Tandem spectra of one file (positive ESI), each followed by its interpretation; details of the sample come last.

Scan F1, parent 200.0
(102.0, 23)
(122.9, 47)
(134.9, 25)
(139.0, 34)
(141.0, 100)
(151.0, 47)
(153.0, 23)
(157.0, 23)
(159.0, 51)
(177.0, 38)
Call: Reads as inorganic or metal-containing ion. This scan alone may not settle the call. RT 62 s.

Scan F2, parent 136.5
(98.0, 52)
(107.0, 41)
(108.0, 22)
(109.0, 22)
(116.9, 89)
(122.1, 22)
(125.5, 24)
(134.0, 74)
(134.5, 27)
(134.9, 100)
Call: Reads as inorganic or metal-containing ion. This scan alone may not settle the call. RT 81 s.

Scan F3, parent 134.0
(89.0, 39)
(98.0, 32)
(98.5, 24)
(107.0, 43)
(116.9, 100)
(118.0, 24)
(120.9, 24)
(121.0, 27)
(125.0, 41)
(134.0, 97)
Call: Reads as inorganic or metal-containing ion. This scan alone may not settle the call. RT 94 s.

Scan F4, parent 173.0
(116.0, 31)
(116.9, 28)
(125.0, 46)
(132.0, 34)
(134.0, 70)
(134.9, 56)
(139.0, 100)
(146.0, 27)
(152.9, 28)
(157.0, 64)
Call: Reads as inorganic or metal-containing ion. This scan alone may not settle the call. RT 94 s.

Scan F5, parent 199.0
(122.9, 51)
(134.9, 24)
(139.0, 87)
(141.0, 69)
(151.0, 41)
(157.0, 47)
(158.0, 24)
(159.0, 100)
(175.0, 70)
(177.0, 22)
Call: Reads as inorganic or metal-containing ion. This scan alone may not settle the call. RT 127 s.

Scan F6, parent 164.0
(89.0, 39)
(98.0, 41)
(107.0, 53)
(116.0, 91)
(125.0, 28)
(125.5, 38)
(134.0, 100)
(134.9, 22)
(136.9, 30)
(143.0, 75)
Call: Reads as inorganic or metal-containing ion. This scan alone may not settle the call. RT 128 s.

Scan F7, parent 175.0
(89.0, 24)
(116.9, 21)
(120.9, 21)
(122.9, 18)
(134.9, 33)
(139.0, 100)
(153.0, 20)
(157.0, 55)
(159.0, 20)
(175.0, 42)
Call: Reads as inorganic or metal-containing ion. This scan alone may not settle the call. RT 139 s.

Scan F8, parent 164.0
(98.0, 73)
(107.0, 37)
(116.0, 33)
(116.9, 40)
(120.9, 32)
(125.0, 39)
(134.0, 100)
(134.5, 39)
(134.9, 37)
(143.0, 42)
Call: Reads as inorganic or metal-containing ion. This scan alone may not settle the call. RT 159 s.

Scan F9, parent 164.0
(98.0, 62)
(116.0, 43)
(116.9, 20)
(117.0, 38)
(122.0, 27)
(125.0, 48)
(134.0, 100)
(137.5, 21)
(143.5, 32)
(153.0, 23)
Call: Reads as inorganic or metal-containing ion. This scan alone may not settle the call. RT 194 s.

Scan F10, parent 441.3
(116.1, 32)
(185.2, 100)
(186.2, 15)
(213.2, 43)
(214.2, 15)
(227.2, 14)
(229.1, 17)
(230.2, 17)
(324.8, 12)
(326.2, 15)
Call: C22H41N4O5+; most likely C22H40N4O5 as [M+H]+. No structure assigned. This scan alone may not settle the call. RT 208 s.

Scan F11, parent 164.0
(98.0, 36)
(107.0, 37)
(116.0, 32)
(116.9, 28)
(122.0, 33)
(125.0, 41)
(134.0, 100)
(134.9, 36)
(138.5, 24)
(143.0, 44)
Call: Reads as inorganic or metal-containing ion. This scan alone may not settle the call. RT 239 s.

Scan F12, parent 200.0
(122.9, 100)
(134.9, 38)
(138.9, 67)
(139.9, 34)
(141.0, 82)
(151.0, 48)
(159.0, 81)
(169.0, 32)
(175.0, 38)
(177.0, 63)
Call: Reads as inorganic or metal-containing ion. This scan alone may not settle the call. RT 258 s.

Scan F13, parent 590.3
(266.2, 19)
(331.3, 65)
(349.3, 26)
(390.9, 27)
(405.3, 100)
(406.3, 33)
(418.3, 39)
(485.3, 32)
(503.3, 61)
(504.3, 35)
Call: Tentative composition C28H49NO10P+. This scan alone may not settle the call. RT 331 s.

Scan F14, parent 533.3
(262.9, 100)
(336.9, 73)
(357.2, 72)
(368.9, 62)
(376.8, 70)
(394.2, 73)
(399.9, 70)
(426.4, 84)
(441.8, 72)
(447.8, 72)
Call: The ion is C27H42NaO9+. Another ion of the same compound would help confirm this. RT 346 s.

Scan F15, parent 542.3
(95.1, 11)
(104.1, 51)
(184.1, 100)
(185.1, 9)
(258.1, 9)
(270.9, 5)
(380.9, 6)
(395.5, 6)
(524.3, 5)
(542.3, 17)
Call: C28H49NO7P+; most likely C28H48NO7P as [M+H]+. No structure assigned. Class: Glycerophospholipids. This scan alone may not settle the call. RT 348 s.

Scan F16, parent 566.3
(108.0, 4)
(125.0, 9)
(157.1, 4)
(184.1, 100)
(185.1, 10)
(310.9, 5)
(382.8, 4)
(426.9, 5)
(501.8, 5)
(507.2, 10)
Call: Tentative composition C28H50NNaO7P+. Another ion of the same compound would help confirm this. RT 360 s.

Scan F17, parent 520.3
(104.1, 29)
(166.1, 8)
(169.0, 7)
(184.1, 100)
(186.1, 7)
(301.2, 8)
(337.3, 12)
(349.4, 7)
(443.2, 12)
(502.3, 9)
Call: Tentatively the lipid LPC 18:2 (C26H50NO7P, [M+H]+). This scan alone may not settle the call. RT 362 s.

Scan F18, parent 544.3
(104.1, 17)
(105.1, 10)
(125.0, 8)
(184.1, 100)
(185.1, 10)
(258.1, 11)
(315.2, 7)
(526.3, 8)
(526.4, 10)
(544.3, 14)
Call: C28H51NO7P+; most likely C28H50NO7P as [M+H]+. No structure assigned. This scan alone may not settle the call. RT 364 s.

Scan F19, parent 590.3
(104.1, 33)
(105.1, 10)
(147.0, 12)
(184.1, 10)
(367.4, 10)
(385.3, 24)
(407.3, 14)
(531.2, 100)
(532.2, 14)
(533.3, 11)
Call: Tentatively the lipid LPC 22:6 (C30H50NO7P, [M+Na]+). This scan alone may not settle the call. RT 365 s.

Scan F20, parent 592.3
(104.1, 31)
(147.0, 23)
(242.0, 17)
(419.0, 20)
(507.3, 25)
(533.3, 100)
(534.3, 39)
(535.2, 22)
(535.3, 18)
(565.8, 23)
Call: Tentatively the lipid LPC 22:5 (C30H52NO7P, [M+Na]+). This scan alone may not settle the call. RT 372 s.

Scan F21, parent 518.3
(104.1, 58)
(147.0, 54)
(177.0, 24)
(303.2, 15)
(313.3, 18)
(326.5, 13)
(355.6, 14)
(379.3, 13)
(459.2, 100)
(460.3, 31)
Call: Probably LPC 16:0, C24H50NO7P, as [M+Na]+. This scan alone may not settle the call. RT 373 s.

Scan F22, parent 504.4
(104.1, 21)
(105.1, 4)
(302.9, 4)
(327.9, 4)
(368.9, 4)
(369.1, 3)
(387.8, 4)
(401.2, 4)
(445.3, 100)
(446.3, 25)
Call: Tentative composition C26H51NO6P+. This scan alone may not settle the call. RT 379 s.

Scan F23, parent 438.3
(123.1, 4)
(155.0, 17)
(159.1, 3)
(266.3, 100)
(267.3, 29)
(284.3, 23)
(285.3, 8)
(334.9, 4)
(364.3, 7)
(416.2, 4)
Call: Tentatively the lipid LPE O-16:1 (C21H44NO6P, [M+H]+). This scan alone may not settle the call. RT 379 s.

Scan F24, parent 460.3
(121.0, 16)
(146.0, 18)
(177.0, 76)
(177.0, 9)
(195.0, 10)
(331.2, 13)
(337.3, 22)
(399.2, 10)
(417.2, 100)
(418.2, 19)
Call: Tentative composition C21H44NNaO6P+. This scan alone may not settle the call. RT 380 s.

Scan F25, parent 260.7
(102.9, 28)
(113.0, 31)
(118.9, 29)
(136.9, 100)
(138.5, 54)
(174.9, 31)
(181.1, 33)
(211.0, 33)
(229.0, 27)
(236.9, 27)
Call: Reads as inorganic or metal-containing ion. This scan alone may not settle the call. RT 381 s.

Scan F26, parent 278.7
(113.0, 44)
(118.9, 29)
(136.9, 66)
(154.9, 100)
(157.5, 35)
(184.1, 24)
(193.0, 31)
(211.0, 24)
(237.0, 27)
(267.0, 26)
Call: Reads as inorganic or metal-containing ion. This scan alone may not settle the call. RT 381 s.

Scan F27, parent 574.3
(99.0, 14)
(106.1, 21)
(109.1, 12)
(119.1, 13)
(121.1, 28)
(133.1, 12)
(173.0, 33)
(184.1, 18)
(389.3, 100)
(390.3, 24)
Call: C28H49NO9P+; most likely C28H48NO9P as [M+H]+. No structure assigned. This scan alone may not settle the call. RT 390 s.

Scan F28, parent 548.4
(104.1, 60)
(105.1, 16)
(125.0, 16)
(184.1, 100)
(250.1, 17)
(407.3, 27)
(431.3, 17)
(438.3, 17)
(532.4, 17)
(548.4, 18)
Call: Tentative composition C28H55NO7P+. This scan alone may not settle the call. RT 393 s.

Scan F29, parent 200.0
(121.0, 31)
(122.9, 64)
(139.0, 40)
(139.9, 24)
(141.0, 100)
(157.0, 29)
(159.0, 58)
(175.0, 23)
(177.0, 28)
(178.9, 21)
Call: Reads as inorganic or metal-containing ion. This scan alone may not settle the call. RT 403 s.

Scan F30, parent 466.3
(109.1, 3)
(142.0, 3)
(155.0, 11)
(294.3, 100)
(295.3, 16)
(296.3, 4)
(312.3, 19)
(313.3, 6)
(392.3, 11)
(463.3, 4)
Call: Tentative composition C23H49NO6P+. This scan alone may not settle the call. RT 415 s.

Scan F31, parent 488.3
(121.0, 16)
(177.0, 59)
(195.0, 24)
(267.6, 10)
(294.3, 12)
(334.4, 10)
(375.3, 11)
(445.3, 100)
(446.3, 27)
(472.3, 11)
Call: Tentatively the lipid LPE O-18:1 (C23H48NO6P, [M+Na]+). This scan alone may not settle the call. RT 415 s.

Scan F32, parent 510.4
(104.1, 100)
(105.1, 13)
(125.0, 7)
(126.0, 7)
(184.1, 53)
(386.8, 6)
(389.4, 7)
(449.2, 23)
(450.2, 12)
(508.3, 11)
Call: Tentative composition C26H57NO6P+. This scan alone may not settle the call. RT 415 s.

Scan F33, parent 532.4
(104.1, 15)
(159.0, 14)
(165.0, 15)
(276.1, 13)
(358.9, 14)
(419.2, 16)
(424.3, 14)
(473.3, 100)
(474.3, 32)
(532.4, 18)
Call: The ion is C26H56NNaO6P+. This scan alone may not settle the call. RT 416 s.

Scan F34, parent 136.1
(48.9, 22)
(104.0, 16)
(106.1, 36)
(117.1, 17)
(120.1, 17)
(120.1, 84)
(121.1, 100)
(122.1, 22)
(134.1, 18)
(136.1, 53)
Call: Tentative composition C9H14N+. This scan alone may not settle the call. RT 520 s.

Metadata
Organism: Acropora yongei
MS platform: maXis
Preparation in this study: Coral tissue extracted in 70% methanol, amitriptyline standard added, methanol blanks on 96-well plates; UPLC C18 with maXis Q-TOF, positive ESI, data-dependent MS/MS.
This injection: method: C18 UPLC, positive ESI, maXis Q-TOF; material: coral tissue extract; extract: 70% methanol
Dataset: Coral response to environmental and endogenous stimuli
